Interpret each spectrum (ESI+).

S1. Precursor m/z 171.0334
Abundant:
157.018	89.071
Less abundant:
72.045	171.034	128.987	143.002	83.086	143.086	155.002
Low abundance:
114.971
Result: Likely calcium adduct ion: CaC7H10NNa+. Elutes at 737 s.

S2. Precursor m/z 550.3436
Abundant:
89.060 [C4H9O2+]	133.086 [C6H13O3+]
Less abundant:
145.086 [C7H13O3+]	101.060 [C5H9O2+]	177.112 [C8H17O4+]	87.044 [C4H7O2+]
Low abundance:
57.034	131.071	107.070
Result: [M+NH4]+ of C23H48O13; a weak lead is OCCOCCOCCOCC(COCCOCCO)(COCCOCCO)COCCOCCO or something close to it. Elutes at 735 s.

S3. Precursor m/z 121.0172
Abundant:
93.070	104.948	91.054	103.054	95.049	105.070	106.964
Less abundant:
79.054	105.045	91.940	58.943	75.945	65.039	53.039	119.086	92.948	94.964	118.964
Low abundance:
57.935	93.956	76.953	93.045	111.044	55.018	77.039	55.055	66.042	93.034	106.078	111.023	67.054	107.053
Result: Not annotated. Elutes at 733 s.

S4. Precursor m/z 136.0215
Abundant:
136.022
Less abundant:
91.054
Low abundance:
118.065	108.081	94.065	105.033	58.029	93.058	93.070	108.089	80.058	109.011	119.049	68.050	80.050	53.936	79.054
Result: Ion formula probably C7H6NS+. Elutes at 733 s.

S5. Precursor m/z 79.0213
Abundant:
79.021 [C2H7OS+ precursor]	63.998
Less abundant:
61.011 [C2H5S+ (loss of H2O)]	62.019
Low abundance:
62.990
Result: Dimethyl sulfoxide, C[S+](C)[O-]; C2H6OS, [M+H]+. No standard was run. Elutes at 737 s.
Structure candidates for C2H6OS [M+H]+, most likely first: Dimethyl sulfoxide, C[S+](C)[O-], p=0.90; other, p=0.10

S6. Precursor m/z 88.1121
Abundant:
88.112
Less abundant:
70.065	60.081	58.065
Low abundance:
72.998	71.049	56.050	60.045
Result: Ion C5H14N+, likely [M+H]+ of C5H13N; structure open. Elutes at 734 s.

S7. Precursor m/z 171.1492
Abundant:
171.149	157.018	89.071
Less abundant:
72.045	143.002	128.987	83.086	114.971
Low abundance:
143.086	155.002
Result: Ion formula probably C9H19N2O+. Elutes at 731 s.

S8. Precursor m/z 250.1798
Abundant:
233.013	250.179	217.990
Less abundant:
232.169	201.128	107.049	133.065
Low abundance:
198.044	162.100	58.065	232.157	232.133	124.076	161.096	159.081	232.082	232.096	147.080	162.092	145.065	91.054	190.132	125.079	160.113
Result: The ion is C15H24NO2+. Elutes at 735 s.

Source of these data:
MS platform: Q Exactive HF
Setting: river, Luxembourg monitoring
Method: LC-HRMS Q Exactive HF, positive mode
Extract: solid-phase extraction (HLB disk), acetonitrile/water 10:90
Material: river surface water
Data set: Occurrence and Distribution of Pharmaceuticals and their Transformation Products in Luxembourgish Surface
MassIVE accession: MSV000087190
